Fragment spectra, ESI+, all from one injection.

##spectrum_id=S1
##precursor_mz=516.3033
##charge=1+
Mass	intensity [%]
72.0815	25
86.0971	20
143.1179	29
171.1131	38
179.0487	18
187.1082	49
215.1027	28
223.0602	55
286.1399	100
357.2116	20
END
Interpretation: Low-mass fragments fit 171.1131 C8H15N2O2+, 143.1179 C7H15N2O+. No formula scored well. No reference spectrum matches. Retention time: 4.2 min.

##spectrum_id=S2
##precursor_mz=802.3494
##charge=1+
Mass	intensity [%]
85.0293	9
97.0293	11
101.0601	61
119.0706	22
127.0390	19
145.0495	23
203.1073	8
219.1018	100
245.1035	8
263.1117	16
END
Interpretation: Peaks explained: 219.1018 C13H15O3+, 101.0601 C5H9O2+. Best ion formula, uncertain: C37H56NO18+. Estimated probability 0.73. Retention time: 4.2 min.

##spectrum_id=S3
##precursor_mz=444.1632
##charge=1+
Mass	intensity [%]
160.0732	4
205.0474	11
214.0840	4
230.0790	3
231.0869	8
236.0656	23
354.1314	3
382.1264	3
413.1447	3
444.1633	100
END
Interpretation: Ion C21H27NNaO8+, likely [M+Na]+ of C21H27NO8; structure open. This ion alone may not settle the call. Estimated probability 0.81. Retention time: 4.4 min.

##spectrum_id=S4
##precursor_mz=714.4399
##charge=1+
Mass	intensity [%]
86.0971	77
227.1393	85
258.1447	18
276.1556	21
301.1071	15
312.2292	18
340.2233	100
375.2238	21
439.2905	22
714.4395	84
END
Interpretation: Low-mass fragments fit 86.0971 C5H12N+. Commonly read as 86.0971 (leucine or isoleucine immonium), though other structures fit. No formula scored well. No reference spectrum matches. Retention time: 4.5 min.

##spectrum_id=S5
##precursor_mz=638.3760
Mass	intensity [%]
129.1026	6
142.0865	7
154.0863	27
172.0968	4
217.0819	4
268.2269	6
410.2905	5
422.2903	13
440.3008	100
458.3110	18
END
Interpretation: Low-mass fragments fit 154.0863 C8H12NO2+, 142.0865 C7H12NO2+, 129.1026 C6H13N2O+. Tentative formulas, best first: C31H52N5O9+ (95% of fragment height). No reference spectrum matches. Retention time: 4.7 min.

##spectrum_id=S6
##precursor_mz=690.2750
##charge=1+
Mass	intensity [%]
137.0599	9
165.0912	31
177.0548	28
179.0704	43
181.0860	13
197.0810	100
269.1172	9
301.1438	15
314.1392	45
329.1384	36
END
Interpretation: Peaks explained: 329.1384 C19H21O5+, 314.1392 C18H20NO4+, 197.0810 C10H13O4+, 179.0704 C10H11O3+. Best ion formula, uncertain: C34H44NO14+. Estimated probability 0.59. Retention time: 4.7 min.

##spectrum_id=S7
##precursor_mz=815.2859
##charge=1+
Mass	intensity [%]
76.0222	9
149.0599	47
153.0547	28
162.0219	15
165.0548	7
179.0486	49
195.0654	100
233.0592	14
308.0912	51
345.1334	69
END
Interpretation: Best ion formula, uncertain: C37H48N2NaO17+. This ion alone may not settle the call. Estimated probability 0.63. Retention time: 4.9 min.

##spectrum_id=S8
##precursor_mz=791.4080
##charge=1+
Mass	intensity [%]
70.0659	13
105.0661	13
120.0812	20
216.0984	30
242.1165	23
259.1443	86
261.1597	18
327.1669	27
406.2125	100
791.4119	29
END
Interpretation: Low-mass fragments fit 120.0812 C8H10N+, 105.0661 C3H9N2O2+. Commonly read as 120.0812 (phenylalanine immonium), though other structures fit. No formula scored well. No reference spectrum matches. Retention time: 5.1 min.

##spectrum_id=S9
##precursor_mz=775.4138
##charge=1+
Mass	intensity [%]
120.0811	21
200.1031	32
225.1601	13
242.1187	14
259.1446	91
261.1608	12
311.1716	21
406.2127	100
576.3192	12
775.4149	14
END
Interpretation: Low-mass fragments fit 120.0811 C8H10N+. Commonly read as 120.0811 (phenylalanine immonium), though other structures fit. No formula scored well. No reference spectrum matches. Retention time: 5.2 min.

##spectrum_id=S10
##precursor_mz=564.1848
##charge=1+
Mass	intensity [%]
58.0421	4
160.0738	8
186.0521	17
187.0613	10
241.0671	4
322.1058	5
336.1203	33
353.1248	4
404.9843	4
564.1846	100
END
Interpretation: Best ion formula, uncertain: C25H35KNO11+. This ion alone may not settle the call. Estimated probability 0.78. Retention time: 5.2 min.

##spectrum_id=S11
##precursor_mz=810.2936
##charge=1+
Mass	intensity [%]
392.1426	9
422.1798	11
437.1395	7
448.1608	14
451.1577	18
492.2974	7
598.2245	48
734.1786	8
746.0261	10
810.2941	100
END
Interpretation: Best ion formula, uncertain: C39H49NNaO16+. This ion alone may not settle the call. Estimated probability 0.70. Retention time: 5.4 min.

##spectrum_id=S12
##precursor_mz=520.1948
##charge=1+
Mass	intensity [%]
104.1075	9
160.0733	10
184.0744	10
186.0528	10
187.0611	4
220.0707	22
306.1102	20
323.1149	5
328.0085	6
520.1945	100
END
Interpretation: Low-mass fragments fit 104.1075 C5H14NO+. Commonly read as 104.1075 (choline), though other structures fit. No formula scored well. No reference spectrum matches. Retention time: 5.5 min.

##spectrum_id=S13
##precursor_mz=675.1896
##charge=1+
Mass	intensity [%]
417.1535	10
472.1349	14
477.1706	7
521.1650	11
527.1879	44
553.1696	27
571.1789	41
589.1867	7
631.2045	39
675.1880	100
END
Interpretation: Ion C30H36NaO16+, likely [M+Na]+ of C30H36O16; structure open. Retention time: 5.6 min.

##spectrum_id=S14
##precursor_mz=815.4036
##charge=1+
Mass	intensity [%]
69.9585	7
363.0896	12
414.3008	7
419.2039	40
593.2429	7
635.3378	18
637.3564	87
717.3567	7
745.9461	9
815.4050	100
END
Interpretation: Tentatively Lyciumoside II, C=CC(C)(CCC=C(C)CCC=C(C)CCC=C(C)COC1OC(CO)C(O)C(O)C1OC1OC(CO)C(O)C(O)C1O)OC1OC(CO)C(O)C(O)C1O or a related isomer (C38H64O17, [M+Na]+). This ion alone may not settle the call. Estimated probability 0.65. Retention time: 5.7 min.

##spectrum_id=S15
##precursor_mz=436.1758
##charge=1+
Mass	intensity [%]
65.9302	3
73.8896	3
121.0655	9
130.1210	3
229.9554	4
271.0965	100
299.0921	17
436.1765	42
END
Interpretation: Best ion formula, uncertain: C25H26NO6+. Estimated probability 0.88. Retention time: 5.9 min.

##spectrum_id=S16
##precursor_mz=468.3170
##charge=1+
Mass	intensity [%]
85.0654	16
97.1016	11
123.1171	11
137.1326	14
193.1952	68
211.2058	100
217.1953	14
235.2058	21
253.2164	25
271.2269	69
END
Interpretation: Ion C22H46NO9+, likely [M+NH4]+ of C22H42O9; structure open. A better scan would help confirm this. Estimated probability 0.90. Retention time: 5.9 min.

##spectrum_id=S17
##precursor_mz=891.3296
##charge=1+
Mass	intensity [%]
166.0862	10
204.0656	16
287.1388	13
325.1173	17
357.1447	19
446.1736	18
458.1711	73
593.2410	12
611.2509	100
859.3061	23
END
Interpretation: Precursor loses CH4O to 859.3061. [M+H]+ of C44H50N4O16; probably Ep-PxB-4, C=CC1=C(C)C(=Cc2[nH]c(C3c4[nH]c(Cc5[nH]c(C=O)c(C)c5CCOC5OC(COC(=O)CC(=O)O)C(O)C(O)C5O)c(C)c4C(=O)C3C(=O)OC)c(CCC(=O)O)c2C)NC1=O or a near isomer. Likely class: Tetrapyrroles and derivatives. Estimated probability 0.83. Retention time: 6.0 min.
Ranked candidates for C44H50N4O16 [M+H]+: Ep-PxB-4, C=CC1=C(C)C(=Cc2[nH]c(C3c4[nH]c(Cc5[nH]c(C=O)c(C)c5CCOC5OC(COC(=O)CC(=O)O)C(O)C(O)C5O)c(C)c4C(=O)C3C(=O)OC)c(CCC(=O)O)c2C)NC1=O: 0.39 | something else: 0.61

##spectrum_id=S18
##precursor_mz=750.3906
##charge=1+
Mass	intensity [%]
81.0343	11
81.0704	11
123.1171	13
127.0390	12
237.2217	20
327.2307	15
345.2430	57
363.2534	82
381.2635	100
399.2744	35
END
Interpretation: Best ion formula, uncertain: C35H60NO16+. Estimated probability 0.68. Retention time: 6.4 min.

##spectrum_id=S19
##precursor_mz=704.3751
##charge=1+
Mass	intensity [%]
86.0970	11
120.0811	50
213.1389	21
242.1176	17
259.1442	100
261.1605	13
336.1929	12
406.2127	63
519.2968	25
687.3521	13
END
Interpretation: Low-mass fragments fit 120.0811 C8H10N+, 86.0970 C5H12N+. Commonly read as 120.0811 (phenylalanine immonium), though other structures fit. Tentative formulas, best first: C36H54N3O11+ (96% of fragment height); C37H58N3O6S2+ (100% of fragment height). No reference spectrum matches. Retention time: 6.5 min.

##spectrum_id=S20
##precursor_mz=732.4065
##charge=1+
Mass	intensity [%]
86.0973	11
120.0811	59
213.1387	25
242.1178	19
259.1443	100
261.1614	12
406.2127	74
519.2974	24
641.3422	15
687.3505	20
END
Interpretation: Precursor loses C2H7N to 687.3505. Low-mass fragments fit 120.0811 C8H10N+. Commonly read as 120.0811 (phenylalanine immonium), though other structures fit. No formula scored well. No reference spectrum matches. Retention time: 6.5 min.

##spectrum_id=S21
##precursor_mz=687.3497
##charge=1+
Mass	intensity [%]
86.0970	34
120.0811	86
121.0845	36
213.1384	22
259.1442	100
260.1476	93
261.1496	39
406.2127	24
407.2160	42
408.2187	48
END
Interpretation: Low-mass fragments fit 120.0811 C8H10N+, 86.0970 C5H12N+. Commonly read as 120.0811 (phenylalanine immonium), 86.0970 (leucine or isoleucine immonium), though other structures fit. No formula scored well. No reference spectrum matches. Retention time: 6.5 min.

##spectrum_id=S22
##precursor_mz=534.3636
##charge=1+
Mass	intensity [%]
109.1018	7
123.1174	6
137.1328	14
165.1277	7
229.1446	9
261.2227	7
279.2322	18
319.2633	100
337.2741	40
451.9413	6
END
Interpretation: Best ion formula, uncertain: C27H52NO9+. Much of the strong signal is not assigned to this ion. Retention time: 6.5 min.

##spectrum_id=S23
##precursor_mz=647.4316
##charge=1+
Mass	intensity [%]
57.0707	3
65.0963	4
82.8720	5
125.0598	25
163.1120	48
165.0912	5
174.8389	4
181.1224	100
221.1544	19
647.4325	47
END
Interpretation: Low-mass fragments fit 165.0912 C10H13O2+, 163.1120 C11H15O+, 125.0598 C7H9O2+. Tentative formulas, best first: C41H59O6+ (78% of fragment height). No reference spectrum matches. Retention time: 6.8 min.

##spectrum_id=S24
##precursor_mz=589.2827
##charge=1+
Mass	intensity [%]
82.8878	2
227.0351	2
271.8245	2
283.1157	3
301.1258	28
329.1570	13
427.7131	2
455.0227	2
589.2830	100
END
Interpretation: Best ion formula, uncertain: C26H46NaO13+. Estimated probability 0.89. Retention time: 6.9 min.

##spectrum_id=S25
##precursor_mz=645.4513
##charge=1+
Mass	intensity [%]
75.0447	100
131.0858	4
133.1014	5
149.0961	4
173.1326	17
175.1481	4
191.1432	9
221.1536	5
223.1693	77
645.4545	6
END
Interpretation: Low-mass fragments fit 173.1326 C13H17+, 133.1014 C10H13+. No formula scored well. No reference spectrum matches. Retention time: 7.4 min.

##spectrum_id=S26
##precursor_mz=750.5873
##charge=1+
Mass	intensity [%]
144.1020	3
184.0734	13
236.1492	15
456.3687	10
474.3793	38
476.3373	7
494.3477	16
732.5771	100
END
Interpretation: Precursor loses H2O to 732.5771. Best ion formula, uncertain: C44H80NO8+. Retention time: 7.7 min.

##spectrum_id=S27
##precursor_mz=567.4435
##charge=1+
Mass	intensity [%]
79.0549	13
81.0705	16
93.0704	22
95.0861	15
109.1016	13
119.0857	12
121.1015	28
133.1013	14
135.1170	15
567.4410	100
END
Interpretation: Best ion formula, uncertain: C37H59O4+. Retention time: 8.0 min.

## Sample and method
Organism listed for the study: Viridiplantae
Acquired on: Orbitrap Fusion
Run details: setting: botanical garden, adult live plants
Dataset: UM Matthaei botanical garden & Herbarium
Tags: Plant peptides
MassIVE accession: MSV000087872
